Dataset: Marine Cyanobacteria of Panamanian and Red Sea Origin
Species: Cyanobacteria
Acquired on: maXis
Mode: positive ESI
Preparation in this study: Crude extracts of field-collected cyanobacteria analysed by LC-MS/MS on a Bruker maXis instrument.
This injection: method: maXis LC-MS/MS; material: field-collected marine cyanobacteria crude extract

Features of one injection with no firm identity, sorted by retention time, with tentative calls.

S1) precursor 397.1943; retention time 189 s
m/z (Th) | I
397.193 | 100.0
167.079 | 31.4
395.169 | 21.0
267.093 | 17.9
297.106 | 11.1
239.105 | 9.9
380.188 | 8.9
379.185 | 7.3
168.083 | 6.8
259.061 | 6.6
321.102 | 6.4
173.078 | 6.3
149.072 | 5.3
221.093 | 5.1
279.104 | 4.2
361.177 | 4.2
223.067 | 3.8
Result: Best ion formula, uncertain: C17H30N2NaO7+.
Peak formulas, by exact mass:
m/z 149.072 C8H9N2O+
m/z 167.079 C6H12N2NaO2+
m/z 173.078 C6H14NaO4+
m/z 223.067 C8H12N2NaO4+
m/z 267.093 C10H16N2NaO5+
m/z 379.185 C17H28N2NaO6+
m/z 397.193 C17H30N2NaO7+ precursor

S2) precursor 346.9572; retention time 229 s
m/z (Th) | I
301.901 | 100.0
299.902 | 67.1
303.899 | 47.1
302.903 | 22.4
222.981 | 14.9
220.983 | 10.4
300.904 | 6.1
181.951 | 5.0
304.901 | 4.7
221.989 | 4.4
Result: Likely inorganic or metal-containing ion.

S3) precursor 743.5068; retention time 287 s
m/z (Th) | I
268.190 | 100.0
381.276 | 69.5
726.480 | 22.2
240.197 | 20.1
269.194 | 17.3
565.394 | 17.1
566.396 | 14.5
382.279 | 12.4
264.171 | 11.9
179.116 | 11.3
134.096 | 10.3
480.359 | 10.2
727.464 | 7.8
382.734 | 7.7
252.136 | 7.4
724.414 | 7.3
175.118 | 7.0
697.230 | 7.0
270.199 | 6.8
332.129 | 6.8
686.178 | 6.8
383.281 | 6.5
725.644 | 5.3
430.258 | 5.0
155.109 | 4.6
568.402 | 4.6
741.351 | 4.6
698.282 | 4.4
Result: C40H67N6O7+; most likely C40H66N6O7 as [M+H]+. No structure assigned. Class: Carboxylic acids and derivatives.
Chance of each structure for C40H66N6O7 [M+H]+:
Almiramide A, CC(=O)CCCCC(C)C(=O)N(C)C(C(=O)N(C)C(C(=O)NC(C(=O)N(C)C(C)C(=O)N(C)C(Cc1ccccc1)C(N)=O)C(C)C)C(C)C)C(C)C, p=0.22
other, p=0.78
Peak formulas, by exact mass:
m/z 134.096 C9H12N+
m/z 175.118 C6H15N4O2+
m/z 240.197 C14H26NO2+
m/z 264.171 C14H22N3O2+
m/z 332.129 C21H18NO3+
m/z 726.480 C40H64N5O7+

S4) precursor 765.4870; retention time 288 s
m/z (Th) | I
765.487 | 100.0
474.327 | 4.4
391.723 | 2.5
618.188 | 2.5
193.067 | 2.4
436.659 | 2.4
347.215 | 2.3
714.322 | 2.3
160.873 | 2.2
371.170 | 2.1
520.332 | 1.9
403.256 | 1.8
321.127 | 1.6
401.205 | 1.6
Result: Best ion formula, uncertain: C40H66N6NaO7+. Another ion of the same compound would help confirm this.

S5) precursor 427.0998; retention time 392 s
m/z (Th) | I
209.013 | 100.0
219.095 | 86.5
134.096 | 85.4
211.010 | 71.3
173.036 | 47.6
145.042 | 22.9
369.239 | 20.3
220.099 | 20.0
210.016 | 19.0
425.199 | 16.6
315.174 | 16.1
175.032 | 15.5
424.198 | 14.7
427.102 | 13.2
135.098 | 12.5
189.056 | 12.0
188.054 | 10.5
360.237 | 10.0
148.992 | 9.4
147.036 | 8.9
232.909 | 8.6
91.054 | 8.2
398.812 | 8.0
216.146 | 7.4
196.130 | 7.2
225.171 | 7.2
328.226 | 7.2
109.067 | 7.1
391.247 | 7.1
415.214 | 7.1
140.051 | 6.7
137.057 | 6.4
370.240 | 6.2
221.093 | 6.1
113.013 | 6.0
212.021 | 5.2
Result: Likely Dechlorobarbamide, COC(=CC(=O)N(C)C(Cc1ccccc1)c1nccs1)CC(C)C(Cl)Cl (C20H24Cl2N2O2S, [M+H]+). Class: Benzene and substituted derivatives.
Chance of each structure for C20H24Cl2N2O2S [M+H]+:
Dechlorobarbamide, COC(=CC(=O)N(C)C(Cc1ccccc1)c1nccs1)CC(C)C(Cl)Cl, p=0.72
other, p=0.28
Peak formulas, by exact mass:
m/z 91.054 C7H7+ benzyl/tropylium
m/z 109.067 C7H9O+
m/z 134.096 C9H12N+
m/z 140.051 C10H6N+
m/z 188.054 C11H10NS+ from *C(Cc1ccccc1)c1nccs1
m/z 427.102 C20H25Cl2N2O2S+ precursor

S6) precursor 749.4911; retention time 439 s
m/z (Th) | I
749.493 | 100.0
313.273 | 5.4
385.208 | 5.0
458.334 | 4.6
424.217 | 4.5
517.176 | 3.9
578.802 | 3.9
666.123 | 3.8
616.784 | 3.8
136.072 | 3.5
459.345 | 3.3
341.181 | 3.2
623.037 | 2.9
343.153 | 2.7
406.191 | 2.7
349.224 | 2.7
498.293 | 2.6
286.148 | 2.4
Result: Best ion formula, uncertain: C40H66N6NaO6+. Class: Carboxylic acids and derivatives. Another ion of the same compound would help confirm this.

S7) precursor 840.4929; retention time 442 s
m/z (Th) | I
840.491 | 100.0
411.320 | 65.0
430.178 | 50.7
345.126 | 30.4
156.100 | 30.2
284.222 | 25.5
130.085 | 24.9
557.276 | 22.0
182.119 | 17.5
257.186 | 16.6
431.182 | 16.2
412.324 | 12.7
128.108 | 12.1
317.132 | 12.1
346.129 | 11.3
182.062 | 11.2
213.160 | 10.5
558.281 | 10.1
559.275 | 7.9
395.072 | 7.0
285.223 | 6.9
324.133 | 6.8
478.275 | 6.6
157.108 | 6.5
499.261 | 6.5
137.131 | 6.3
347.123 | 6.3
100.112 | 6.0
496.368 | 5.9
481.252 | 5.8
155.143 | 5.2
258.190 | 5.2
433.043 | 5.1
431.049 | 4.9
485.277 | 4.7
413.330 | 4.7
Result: Best ion formula, uncertain: C45H70N5O8S+. Class: Peptidomimetics.
Chance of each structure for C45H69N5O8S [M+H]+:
Apratoxin A, CCC(C)C1C(=O)N2CCCC2C(=O)OC(C(C)(C)C)CC(C)CC(O)C(C)C2=NC(C=C(C)C(=O)NC(Cc3ccc(OC)cc3)C(=O)N(C)C(C)C(=O)N1C)CS2, p=0.30
other, p=0.70
Peak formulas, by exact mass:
m/z 100.112 C6H14N+
m/z 128.108 C7H14NO+
m/z 137.131 C10H17+
m/z 155.143 C10H19O+
m/z 157.108 C6H13N4O+
m/z 182.119 C10H16NO2+
m/z 213.160 C11H21N2O2+
m/z 257.186 C13H25N2O3+
m/z 284.222 C16H30NO3+
m/z 557.276 C29H41N4O5S+
m/z 840.491 C45H70N5O8S+ precursor

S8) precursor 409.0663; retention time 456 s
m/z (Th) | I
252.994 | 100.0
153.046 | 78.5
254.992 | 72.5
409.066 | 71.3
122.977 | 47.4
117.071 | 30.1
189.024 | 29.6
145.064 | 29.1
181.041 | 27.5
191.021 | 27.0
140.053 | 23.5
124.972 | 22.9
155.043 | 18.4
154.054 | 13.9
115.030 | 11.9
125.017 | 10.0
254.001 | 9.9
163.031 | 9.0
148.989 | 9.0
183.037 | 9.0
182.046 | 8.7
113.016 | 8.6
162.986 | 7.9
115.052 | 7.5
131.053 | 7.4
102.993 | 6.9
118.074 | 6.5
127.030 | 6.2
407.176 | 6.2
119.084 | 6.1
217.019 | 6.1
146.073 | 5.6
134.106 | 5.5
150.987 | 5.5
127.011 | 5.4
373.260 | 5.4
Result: [M+H]+ of C17H23Cl3N2OS; a weak lead is Herbamide B, CC(=CC=CCC(C)C(Cl)(Cl)Cl)C(=O)NC(c1nccs1)C(C)C or something close to it.
Chance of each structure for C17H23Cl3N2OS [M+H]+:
Herbamide B, CC(=CC=CCC(C)C(Cl)(Cl)Cl)C(=O)NC(c1nccs1)C(C)C, p=0.21
other, p=0.79
Peak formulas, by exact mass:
m/z 102.993 C4H4ClO+
m/z 117.071 C9H9+
m/z 119.084 C9H11+
m/z 131.053 C6H11OS+
m/z 140.053 C7H10NS+
m/z 145.064 C10H9O+
m/z 146.073 C7H13ClN+
m/z 183.037 C5H12ClN2OS+
m/z 409.066 C17H24Cl3N2OS+ precursor

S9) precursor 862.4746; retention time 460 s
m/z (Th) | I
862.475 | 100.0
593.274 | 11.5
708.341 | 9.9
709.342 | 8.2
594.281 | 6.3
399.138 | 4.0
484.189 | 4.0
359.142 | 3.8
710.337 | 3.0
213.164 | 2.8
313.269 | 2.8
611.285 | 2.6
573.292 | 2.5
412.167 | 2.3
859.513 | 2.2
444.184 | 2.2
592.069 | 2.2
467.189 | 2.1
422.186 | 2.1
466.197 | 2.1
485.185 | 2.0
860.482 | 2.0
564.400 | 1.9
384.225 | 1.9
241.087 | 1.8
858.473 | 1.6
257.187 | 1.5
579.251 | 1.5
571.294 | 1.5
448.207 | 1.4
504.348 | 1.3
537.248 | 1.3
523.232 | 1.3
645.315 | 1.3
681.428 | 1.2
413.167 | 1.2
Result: Best ion formula, uncertain: C45H69N5NaO8S+.
Chance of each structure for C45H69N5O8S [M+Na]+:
Apratoxin A, CCC(C)C1C(=O)N2CCCC2C(=O)OC(C(C)(C)C)CC(C)CC(O)C(C)C2=NC(C=C(C)C(=O)NC(Cc3ccc(OC)cc3)C(=O)N(C)C(C)C(=O)N1C)CS2, p=0.45
other, p=0.55
Peak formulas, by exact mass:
m/z 313.269 C18H37N2S+
m/z 862.475 C45H69N5NaO8S+ precursor

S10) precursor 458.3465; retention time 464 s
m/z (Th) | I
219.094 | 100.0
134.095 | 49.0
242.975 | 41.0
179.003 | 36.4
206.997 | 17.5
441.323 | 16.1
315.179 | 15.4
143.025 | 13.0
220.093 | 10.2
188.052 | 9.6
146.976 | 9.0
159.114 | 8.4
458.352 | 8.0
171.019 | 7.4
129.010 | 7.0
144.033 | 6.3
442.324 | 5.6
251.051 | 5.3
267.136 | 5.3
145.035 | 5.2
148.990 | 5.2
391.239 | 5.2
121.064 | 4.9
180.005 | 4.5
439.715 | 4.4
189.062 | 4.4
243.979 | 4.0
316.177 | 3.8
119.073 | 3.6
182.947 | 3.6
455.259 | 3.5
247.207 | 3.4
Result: Best ion formula, uncertain: C25H48NO6+. A better scan would help confirm this. Some main peaks are unassigned, so the spectrum may be mixed.

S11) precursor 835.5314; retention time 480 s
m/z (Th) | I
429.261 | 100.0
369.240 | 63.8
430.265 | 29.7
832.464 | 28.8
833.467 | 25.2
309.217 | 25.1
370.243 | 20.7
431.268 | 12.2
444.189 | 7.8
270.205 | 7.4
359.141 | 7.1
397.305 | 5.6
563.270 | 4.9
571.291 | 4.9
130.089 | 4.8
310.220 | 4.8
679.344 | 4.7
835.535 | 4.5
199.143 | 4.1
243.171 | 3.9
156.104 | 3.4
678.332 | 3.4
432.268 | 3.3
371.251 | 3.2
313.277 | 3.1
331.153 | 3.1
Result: Best ion formula, uncertain: C48H76NaO10+.
Peak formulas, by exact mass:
m/z 309.217 C20H30NaO+
m/z 397.305 C25H42NaO2+
m/z 679.344 C37H52NaO10+
m/z 835.535 C48H76NaO10+ precursor

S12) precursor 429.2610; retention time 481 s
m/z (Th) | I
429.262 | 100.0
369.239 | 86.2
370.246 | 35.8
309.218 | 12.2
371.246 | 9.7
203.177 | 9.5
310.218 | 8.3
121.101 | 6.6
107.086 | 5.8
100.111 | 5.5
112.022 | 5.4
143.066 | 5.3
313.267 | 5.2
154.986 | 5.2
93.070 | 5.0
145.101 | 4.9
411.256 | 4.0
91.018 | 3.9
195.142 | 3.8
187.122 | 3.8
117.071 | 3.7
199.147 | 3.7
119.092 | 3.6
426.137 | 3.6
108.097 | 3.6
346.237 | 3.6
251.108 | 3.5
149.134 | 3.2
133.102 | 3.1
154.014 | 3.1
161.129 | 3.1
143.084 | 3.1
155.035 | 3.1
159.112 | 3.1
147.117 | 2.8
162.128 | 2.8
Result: Best ion formula, uncertain: C24H38NaO5+.
Peak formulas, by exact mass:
m/z 93.070 C7H9+
m/z 107.086 C8H11+
m/z 117.071 C9H9+
m/z 121.101 C9H13+
m/z 145.101 C11H13+
m/z 369.239 C22H34NaO3+
m/z 429.262 C24H38NaO5+ precursor

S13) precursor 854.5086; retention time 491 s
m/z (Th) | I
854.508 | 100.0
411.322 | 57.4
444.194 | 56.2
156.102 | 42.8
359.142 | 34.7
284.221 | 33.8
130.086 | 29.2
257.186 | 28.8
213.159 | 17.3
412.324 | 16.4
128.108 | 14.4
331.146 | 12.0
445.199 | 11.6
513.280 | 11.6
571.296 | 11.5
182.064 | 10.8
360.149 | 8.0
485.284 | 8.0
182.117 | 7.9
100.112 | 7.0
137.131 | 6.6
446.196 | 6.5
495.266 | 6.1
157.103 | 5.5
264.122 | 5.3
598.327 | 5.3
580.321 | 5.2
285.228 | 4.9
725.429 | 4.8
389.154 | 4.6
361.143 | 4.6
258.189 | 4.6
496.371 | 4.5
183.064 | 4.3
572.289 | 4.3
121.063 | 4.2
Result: [M+H]+ of C46H71N5O8S; a weak lead is Apratoxin H, CCC(C)C1C(=O)N2CCCCC2C(=O)OC(C(C)(C)C)CC(C)CC(O)C(C)C2=NC(C=C(C)C(=O)NC(Cc3ccc(OC)cc3)C(=O)N(C)C(C)C(=O)N1C)CS2 or something close to it. Class: Peptidomimetics.
Chance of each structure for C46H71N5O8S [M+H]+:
Apratoxin H, CCC(C)C1C(=O)N2CCCCC2C(=O)OC(C(C)(C)C)CC(C)CC(O)C(C)C2=NC(C=C(C)C(=O)NC(Cc3ccc(OC)cc3)C(=O)N(C)C(C)C(=O)N1C)CS2, p=0.68
other, p=0.32
Peak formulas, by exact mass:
m/z 100.112 C6H14N+
m/z 128.108 C7H14NO+
m/z 130.086 C6H12NO2+
m/z 137.131 C10H17+
m/z 156.102 C8H14NO2+
m/z 182.064 C9H12NOS+
m/z 182.117 C10H16NO2+
m/z 213.159 C11H21N2O2+
m/z 257.186 C13H25N2O3+
m/z 284.221 C16H30NO3+
m/z 572.289 C29H42N5O5S+
m/z 854.508 C46H72N5O8S+ precursor

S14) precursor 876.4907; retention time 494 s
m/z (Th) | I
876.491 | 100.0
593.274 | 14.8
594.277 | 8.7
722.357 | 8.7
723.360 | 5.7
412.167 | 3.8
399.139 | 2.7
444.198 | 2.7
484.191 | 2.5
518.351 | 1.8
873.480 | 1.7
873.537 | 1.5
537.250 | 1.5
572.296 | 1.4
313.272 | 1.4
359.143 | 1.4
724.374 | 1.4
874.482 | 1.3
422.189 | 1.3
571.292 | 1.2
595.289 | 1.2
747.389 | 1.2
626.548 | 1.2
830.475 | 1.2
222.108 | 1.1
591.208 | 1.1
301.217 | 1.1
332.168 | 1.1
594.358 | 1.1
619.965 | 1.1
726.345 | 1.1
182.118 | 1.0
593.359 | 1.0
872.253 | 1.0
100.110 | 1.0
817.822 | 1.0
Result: [M+Na]+ of C46H71N5O8S; a weak lead is Apratoxin H, CCC(C)C1C(=O)N2CCCCC2C(=O)OC(C(C)(C)C)CC(C)CC(O)C(C)C2=NC(C=C(C)C(=O)NC(Cc3ccc(OC)cc3)C(=O)N(C)C(C)C(=O)N1C)CS2 or something close to it. Class: Peptidomimetics. Another ion of the same compound would help confirm this.
Peak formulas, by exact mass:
m/z 100.110 C6H14N+
m/z 182.118 C10H16NO2+
m/z 313.272 C19H37O3+
m/z 726.345 C35H53N5NaO8S+
m/z 876.491 C46H71N5NaO8S+ precursor

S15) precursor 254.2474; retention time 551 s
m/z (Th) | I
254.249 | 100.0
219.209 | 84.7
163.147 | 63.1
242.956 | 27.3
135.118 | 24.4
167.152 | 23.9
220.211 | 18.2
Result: Best ion formula, uncertain: C16H32NO+.

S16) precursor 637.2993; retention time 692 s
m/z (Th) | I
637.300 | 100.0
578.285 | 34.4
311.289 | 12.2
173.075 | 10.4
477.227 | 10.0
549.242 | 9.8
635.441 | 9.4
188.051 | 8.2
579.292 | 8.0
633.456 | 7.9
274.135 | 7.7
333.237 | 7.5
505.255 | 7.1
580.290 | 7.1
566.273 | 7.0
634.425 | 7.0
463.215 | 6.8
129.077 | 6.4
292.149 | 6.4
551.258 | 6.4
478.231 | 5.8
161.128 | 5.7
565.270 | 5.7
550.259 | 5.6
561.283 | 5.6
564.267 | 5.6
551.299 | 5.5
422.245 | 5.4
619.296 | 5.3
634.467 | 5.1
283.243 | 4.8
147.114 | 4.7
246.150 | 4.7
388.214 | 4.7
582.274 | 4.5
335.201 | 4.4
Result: Best ion formula, uncertain: C35H42N4NaO6+.
Peak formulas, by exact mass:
m/z 129.077 C4H9N4O+
m/z 161.128 C7H17N2O2+
m/z 246.150 C15H20NO2+
m/z 551.299 C32H40N4NaO3+
m/z 564.267 C34H39NNaO5+
m/z 619.296 C35H40N4NaO5+
m/z 637.300 C35H42N4NaO6+ precursor
